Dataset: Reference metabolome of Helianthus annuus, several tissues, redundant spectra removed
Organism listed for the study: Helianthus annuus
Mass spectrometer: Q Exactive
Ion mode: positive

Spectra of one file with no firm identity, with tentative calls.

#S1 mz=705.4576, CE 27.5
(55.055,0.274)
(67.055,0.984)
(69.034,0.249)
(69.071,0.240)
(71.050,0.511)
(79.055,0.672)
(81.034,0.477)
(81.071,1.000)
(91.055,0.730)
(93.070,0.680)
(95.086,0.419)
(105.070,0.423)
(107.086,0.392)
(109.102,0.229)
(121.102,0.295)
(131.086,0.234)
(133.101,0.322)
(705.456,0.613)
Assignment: Low-mass fragments fit 133.101 C10H13+, 131.086 C10H11+, 121.102 C9H13+, 109.102 C8H13+, 107.086 C8H11+, 105.070 C8H9+, 95.086 C7H11+, 93.070 C7H9+, 91.055 C7H7+, 81.071 C6H9+, 81.034 C5H5O+.

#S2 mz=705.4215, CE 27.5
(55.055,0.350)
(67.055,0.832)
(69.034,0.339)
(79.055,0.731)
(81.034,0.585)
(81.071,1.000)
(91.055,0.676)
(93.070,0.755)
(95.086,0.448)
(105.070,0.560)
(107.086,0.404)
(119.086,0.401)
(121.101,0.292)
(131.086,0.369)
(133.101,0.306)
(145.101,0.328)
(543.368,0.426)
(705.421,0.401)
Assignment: Low-mass fragments fit 145.101 C11H13+, 133.101 C10H13+, 131.086 C10H11+, 121.101 C9H13+, 119.086 C9H11+, 107.086 C8H11+, 105.070 C8H9+, 95.086 C7H11+, 93.070 C7H9+, 91.055 C7H7+, 81.071 C6H9+, 81.034 C5H5O+, 79.055 C6H7+.

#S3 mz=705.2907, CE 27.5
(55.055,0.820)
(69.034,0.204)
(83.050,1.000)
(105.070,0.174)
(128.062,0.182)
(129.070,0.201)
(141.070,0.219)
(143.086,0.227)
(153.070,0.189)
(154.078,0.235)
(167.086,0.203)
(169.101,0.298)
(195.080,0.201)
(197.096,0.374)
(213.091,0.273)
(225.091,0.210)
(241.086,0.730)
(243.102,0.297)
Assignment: Low-mass fragments fit 169.101 C13H13+, 143.086 C11H11+, 141.070 C11H9+, 129.070 C10H9+, 105.070 C8H9+, 83.050 C5H7O+.

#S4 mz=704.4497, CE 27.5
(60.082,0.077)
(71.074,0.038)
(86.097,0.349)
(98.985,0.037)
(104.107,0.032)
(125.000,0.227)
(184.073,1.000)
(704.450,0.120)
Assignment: A weak lead: PC 28:3;O2, C36H66NO10P, [M+H]+. Estimated probability 0.66.
Peak assignments: 704.450 C36H67NO10P+ (precursor); 184.073 C5H15NO4P+; 125.000 C2H6O4P+; 86.097 C5H12N+; 60.082 C3H10N+

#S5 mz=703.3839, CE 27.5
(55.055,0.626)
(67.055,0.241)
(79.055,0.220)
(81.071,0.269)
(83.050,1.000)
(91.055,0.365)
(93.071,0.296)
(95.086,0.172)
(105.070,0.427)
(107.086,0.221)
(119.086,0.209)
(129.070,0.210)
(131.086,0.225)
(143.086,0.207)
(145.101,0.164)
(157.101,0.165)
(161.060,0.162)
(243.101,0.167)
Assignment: Low-mass fragments fit 157.101 C12H13+, 145.101 C11H13+, 143.086 C11H11+, 131.086 C10H11+, 129.070 C10H9+, 119.086 C9H11+, 107.086 C8H11+, 105.070 C8H9+, 95.086 C7H11+, 93.071 C7H9+, 91.055 C7H7+, 83.050 C5H7O+, 81.071 C6H9+.

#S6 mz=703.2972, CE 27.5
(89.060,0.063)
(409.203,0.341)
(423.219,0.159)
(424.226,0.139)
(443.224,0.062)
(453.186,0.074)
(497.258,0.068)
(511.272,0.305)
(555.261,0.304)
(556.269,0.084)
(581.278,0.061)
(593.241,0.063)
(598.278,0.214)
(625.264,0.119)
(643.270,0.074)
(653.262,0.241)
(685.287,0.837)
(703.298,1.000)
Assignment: [M+H]+ of C37H42N4O10; a weak lead is CCC1(O)c2cc3[nH]c(c(C(=O)C(=O)OC)c4nc(cc5[nH]c(cc(n2)C1(C)O)c(C(C)=O)c5C)C(C)C4CCC(=O)OC)c(C(=O)OC)c3C or something close to it. Estimated probability 0.50.
Peak assignments: 703.298 C37H43N4O10+ (precursor); 685.287 C37H41N4O9+ (loss of H2O); 653.262 C36H37N4O8+ (loss of CH6O2); 625.264 C32H39N3O10+•; 598.278 C31H40N3O9+ (loss of C6H3NO)
Ranked candidates for C37H42N4O10 [M+H]+: CCC1(O)c2cc3[nH]c(c(C(=O)C(=O)OC)c4nc(cc5[nH]c(cc(n2)C1(C)O)c(C(C)=O)c5C)C(C)C4CCC(=O)OC)c(C(=O)OC)c3C 15%; CCC1c2cc3[nH]c(c(C(=O)C(=O)OC)c4nc(cc5[nH]c(cc(n2)C1C)c(C(C)=O)c5C)C(C)(O)C4(O)CCC(=O)OC)c(C(=O)OC)c3C 10%; something else 75%

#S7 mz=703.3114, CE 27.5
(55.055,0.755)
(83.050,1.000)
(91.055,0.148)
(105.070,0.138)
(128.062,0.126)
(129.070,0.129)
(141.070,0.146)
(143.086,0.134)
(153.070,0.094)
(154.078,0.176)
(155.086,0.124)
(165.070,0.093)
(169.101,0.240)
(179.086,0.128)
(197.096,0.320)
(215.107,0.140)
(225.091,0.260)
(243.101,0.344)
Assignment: Low-mass fragments fit 169.101 C13H13+, 155.086 C12H11+, 143.086 C11H11+, 141.070 C11H9+, 129.070 C10H9+, 105.070 C8H9+, 91.055 C7H7+, 83.050 C5H7O+.

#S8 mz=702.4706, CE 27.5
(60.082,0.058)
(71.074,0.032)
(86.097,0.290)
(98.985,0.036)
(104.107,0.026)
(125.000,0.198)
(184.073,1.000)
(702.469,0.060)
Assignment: Ion formula probably C37H69NO9P+.
Peak assignments: 702.469 C37H69NO9P+ (precursor); 184.073 C5H15NO4P+; 125.000 C2H6O4P+; 86.097 C5H12N+; 60.082 C3H10N+

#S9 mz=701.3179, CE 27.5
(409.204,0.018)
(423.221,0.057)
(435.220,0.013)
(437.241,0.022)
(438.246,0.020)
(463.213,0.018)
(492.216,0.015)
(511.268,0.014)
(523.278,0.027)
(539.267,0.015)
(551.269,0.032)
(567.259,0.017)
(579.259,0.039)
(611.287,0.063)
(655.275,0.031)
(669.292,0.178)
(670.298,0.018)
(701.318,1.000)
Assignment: Ion formula probably C38H45N4O9+. Estimated probability 0.63.
Peak assignments: 701.318 C38H45N4O9+ (precursor); 669.292 C37H41N4O8+ (loss of CH4O); 611.287 C35H39N4O6+ (loss of C3H6O3); 551.269 C35H37NO5+•; 539.267 C32H35N4O4+ (loss of C6H10O5); 437.241 C21H33N4O6+; 435.220 C28H27N4O+; 423.221 C29H29NO2+•; 409.204 C26H25N4O+

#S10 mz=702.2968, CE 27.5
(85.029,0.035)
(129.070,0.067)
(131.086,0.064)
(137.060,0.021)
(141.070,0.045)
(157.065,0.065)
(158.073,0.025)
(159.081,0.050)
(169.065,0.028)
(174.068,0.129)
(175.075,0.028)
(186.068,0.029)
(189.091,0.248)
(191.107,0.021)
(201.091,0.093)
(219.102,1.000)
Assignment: [M+NH4]+ of C32H44O16; a weak lead is COc1cc(C2c3cc(O)c(OC)cc3CC(CO)C2COC2OC(CO)C(O)C(O)C2OC2OC(CO)C(O)C(O)C2O)ccc1O or something close to it. Class: Lignan glycosides. Estimated probability 0.53.
Peak assignments: 219.102 C13H15O3+; 201.091 C13H13O2+; 189.091 C12H13O2+; 174.068 C11H10O2+•; 159.081 C11H11O+; 157.065 C11H9O+; 141.070 C11H9+; 131.086 C10H11+; 129.070 C10H9+
Ranked candidates for C32H44O16 [M+NH4]+: COc1cc(C2c3cc(O)c(OC)cc3CC(CO)C2COC2OC(CO)C(O)C(O)C2OC2OC(CO)C(O)C(O)C2O)ccc1O 13%; Clemastanin B, COc1cc(CC2COC(c3ccc(OC4OC(CO)C(O)C(O)C4O)c(OC)c3)C2CO)ccc1OC1OC(CO)C(O)C(O)C1O 8%; something else 79%

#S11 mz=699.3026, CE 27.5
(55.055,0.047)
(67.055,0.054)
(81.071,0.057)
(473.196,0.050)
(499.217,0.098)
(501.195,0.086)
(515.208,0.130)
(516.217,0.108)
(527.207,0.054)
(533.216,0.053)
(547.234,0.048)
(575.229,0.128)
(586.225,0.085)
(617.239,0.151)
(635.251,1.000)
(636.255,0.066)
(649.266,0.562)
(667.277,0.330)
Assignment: Likely formula C38H42N4O9 ([M+H]+, ion C38H43N4O9+). Class: Tetrapyrroles and derivatives. Estimated probability 0.90.
Peak assignments: 667.277 C37H39N4O8+ (loss of CH4O); 649.266 C37H37N4O7+ (loss of CH6O2); 635.251 C36H35N4O7+ (loss of C2H8O2); 586.225 C37H32NO6+ (loss of CH11N3O3); 575.229 C33H35O9+ (loss of C5H8N4); 547.234 C32H35O8+ (loss of C6H8N4O); 515.208 C31H31O7+ (loss of C7H12N4O2); 81.071 C6H9+; 67.055 C5H7+; 55.055 C4H7+
Ranked candidates for C38H42N4O9 [M+H]+: COC(=O)CCC1=C(CC(=O)OC)c2cc3[nH]c(cc4nc(cc5[nH]c(cc1n2)c(CCC(=O)OC)c5CC(=O)OC)C(C)(C)C4=O)c(C)c3C 9%; COC(=O)CCC1=C(CC(=O)OC)c2cc3[nH]c(cc4nc(cc5[nH]c(cc1n2)c(CCC(=O)OC)c5CC(=O)OC)C(=O)C4(C)C)c(C)c3C 5%; CCc1c(C)c2cc3[nH]c(cc4nc(c(C(=O)C(=O)OC)c5nc(cc1[nH]2)C(C)=C5C(=O)OC)C(CCC(=O)OC)C4C)c(C)c3CC(=O)OC (in silico) 5%; CCc1c(C)c2cc3[nH]c(cc4nc(c(C(C(=O)OC)C(=O)OC)c5nc(cc1[nH]2)C(C)=C5C(=O)OC)C(CCC(=O)OC)C4C)c(C)c3C=O (in silico) 4%; something else 77%

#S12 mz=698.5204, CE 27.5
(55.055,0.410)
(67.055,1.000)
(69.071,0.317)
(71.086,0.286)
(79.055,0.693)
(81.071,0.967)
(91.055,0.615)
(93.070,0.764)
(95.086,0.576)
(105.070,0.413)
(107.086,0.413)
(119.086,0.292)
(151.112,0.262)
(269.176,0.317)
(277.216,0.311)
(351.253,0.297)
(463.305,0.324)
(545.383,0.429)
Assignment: Low-mass fragments fit 151.112 C10H15O+, 119.086 C9H11+, 107.086 C8H11+, 105.070 C8H9+, 95.086 C7H11+, 93.070 C7H9+, 91.055 C7H7+, 81.071 C6H9+.

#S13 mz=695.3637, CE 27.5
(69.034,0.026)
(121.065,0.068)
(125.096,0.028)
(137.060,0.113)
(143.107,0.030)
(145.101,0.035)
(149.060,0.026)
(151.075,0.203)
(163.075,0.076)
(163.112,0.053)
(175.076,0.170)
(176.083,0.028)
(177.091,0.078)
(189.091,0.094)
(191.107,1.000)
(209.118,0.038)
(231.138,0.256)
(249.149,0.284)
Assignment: Ion formula probably C36H55O13+. Estimated probability 0.72.
Peak assignments: 249.149 C15H21O3+; 231.138 C15H19O2+; 191.107 C12H15O2+; 189.091 C12H13O2+; 177.091 C11H13O2+; 175.076 C11H11O2+; 163.112 C11H15O+; 163.075 C10H11O2+; 151.075 C9H11O2+; 137.060 C8H9O2+; 121.065 C8H9O+

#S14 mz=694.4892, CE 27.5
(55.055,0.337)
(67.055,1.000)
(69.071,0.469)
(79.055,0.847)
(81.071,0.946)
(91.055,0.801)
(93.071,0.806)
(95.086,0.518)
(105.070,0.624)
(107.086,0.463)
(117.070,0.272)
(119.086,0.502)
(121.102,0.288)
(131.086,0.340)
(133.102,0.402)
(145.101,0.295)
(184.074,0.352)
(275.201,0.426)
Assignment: Low-mass fragments fit 145.101 C11H13+, 133.102 C10H13+, 131.086 C10H11+, 121.102 C9H13+, 119.086 C9H11+, 117.070 C9H9+, 107.086 C8H11+, 105.070 C8H9+, 95.086 C7H11+, 93.071 C7H9+, 91.055 C7H7+, 81.071 C6H9+.

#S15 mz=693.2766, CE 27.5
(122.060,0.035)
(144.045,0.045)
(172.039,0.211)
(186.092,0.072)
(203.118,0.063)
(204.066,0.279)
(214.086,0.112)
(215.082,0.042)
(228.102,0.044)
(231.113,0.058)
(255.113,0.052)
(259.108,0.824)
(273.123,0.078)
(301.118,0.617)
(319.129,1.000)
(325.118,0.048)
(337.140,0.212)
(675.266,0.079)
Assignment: Ion formula probably C35H41N4O11+. Estimated probability 0.71.
Peak assignments: 675.266 C35H39N4O10+ (loss of H2O); 337.140 C16H21N2O6+; 319.129 C16H19N2O5+; 301.118 C16H17N2O4+; 273.123 C15H17N2O3+; 259.108 C14H15N2O3+; 255.113 C15H15N2O2+; 231.113 C13H15N2O2+; 228.102 C14H14NO2+; 215.082 C12H11N2O2+; 214.086 C13H12NO2+; 204.066 C11H10NO3+; 203.118 C12H15N2O+; 186.092 C12H12NO+; 172.039 C10H6NO2+; 144.045 C9H6NO+

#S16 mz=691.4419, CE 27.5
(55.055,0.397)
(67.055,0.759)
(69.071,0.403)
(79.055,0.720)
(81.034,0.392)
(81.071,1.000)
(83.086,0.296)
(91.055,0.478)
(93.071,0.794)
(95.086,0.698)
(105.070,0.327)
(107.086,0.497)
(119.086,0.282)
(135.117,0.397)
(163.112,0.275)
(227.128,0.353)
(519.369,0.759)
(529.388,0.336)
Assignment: Ion formula probably C39H63O10+. Estimated probability 0.56.
Peak assignments: 519.369 C31H51O6+ (loss of C8H12O4); 227.128 C12H19O4+; 163.112 C11H15O+; 135.117 C10H15+; 119.086 C9H11+; 107.086 C8H11+; 105.070 C8H9+; 95.086 C7H11+; 93.071 C7H9+; 91.055 C7H7+; 83.086 C6H11+; 81.071 C6H9+; 81.034 C5H5O+; 79.055 C6H7+; 69.071 C5H9+; 67.055 C5H7+; 55.055 C4H7+

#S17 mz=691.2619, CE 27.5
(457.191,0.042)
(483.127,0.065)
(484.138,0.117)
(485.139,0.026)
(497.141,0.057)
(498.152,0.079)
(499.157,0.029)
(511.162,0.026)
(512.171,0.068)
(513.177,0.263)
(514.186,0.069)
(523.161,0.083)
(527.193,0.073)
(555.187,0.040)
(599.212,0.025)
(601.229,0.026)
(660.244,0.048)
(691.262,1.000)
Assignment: Ranked ion formulas (unconfirmed): C35H39N4O11+, score 0.22.

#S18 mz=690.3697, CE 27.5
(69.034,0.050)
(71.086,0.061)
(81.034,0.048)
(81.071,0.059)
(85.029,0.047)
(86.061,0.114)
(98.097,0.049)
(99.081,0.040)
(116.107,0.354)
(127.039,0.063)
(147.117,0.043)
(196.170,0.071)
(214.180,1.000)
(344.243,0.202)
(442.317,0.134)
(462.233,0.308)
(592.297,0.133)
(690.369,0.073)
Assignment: Ranked ion formulas (unconfirmed): C33H56NO14+, score 0.72. Assuming C33H56NO14+: fragment formulas: 592.297 C27H46NO13+, 462.233 C21H36NO10+, 442.317 C24H44NO6+, 344.243 C18H34NO5+, 214.180 C12H24NO2+, 196.170 C12H22NO+, 147.117 C11H15+, 127.039 C6H7O3+, 99.081 C6H11O+, 85.029 C4H5O2+, 81.071 C6H9+, 81.034 C5H5O+, 71.086 C5H11+, 69.034 C4H5O+.

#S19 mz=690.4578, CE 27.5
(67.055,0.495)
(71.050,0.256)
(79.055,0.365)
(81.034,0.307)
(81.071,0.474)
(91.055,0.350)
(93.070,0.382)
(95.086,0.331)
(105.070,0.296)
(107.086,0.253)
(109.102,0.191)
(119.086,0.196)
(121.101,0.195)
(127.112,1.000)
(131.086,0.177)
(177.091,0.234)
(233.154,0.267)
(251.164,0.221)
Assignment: Ion formula probably C39H64NO9+. Estimated probability 0.66.
Peak assignments: 251.164 C15H23O3+; 233.154 C15H21O2+; 177.091 C11H13O2+; 131.086 C10H11+; 127.112 C8H15O+; 121.101 C9H13+; 119.086 C9H11+; 109.102 C8H13+; 107.086 C8H11+; 105.070 C8H9+; 95.086 C7H11+; 93.070 C7H9+; 91.055 C7H7+; 81.071 C6H9+; 81.034 C5H5O+; 79.055 C6H7+; 71.050 C4H7O+; 67.055 C5H7+

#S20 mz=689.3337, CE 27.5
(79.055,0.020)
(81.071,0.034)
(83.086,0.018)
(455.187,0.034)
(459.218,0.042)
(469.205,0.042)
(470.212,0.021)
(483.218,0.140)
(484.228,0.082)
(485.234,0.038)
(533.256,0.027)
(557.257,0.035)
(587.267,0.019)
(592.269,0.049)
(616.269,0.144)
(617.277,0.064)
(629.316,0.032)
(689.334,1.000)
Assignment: Ranked ion formulas (unconfirmed): C35H54NaO10S+, score 0.17.

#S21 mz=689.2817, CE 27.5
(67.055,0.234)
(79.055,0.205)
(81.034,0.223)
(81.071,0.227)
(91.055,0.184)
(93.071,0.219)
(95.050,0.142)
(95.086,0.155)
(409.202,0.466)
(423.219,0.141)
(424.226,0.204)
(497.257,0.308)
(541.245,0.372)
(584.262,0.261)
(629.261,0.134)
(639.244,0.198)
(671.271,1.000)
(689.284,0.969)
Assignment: Losses from the precursor: H2O to 671.271, C2H4O2 to 629.261. Low-mass fragments fit 95.086 C7H11+, 95.050 C6H7O+, 93.071 C7H9+, 91.055 C7H7+, 81.071 C6H9+.

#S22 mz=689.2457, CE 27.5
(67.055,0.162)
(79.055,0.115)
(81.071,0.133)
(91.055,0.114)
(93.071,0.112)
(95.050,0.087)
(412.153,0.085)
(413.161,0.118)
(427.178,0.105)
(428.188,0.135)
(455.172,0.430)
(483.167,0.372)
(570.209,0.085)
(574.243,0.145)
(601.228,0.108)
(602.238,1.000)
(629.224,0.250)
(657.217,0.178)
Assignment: Ion formula probably C35H37N4O11+. Estimated probability 0.81.
Peak assignments: 574.243 C31H34N4O7+•; 570.209 C28H32N3O10+ (loss of C7H5NO); 427.178 C25H23N4O3+; 95.050 C6H7O+; 93.071 C7H9+; 91.055 C7H7+; 81.071 C6H9+; 79.055 C6H7+; 67.055 C5H7+

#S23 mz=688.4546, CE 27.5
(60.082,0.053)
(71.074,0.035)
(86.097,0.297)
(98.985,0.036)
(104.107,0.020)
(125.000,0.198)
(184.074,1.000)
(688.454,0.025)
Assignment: Ion formula probably C36H67NO9P+. Class: Glycerophospholipids. Estimated probability 0.88.
Peak assignments: 688.454 C36H67NO9P+ (precursor); 184.074 C5H15NO4P+; 125.000 C2H6O4P+; 86.097 C5H12N+; 60.082 C3H10N+

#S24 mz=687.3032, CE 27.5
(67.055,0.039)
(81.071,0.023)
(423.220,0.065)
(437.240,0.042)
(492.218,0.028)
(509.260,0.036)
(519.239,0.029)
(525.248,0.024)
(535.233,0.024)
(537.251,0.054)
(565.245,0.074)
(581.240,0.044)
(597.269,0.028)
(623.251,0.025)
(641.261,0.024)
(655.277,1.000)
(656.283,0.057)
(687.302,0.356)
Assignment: Ranked ion formulas (unconfirmed): C31H52NaO13S+, score 0.11.

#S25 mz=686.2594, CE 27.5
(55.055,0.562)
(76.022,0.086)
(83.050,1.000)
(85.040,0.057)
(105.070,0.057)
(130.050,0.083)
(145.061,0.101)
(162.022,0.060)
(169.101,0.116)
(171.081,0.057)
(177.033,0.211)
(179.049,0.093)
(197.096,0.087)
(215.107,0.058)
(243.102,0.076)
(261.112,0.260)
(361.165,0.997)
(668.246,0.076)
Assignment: Low-mass fragments fit 169.101 C13H13+, 145.061 C5H9N2O3+, 130.050 C5H8NO3+, 105.070 C8H9+, 85.040 C3H5N2O+, 83.050 C5H7O+.
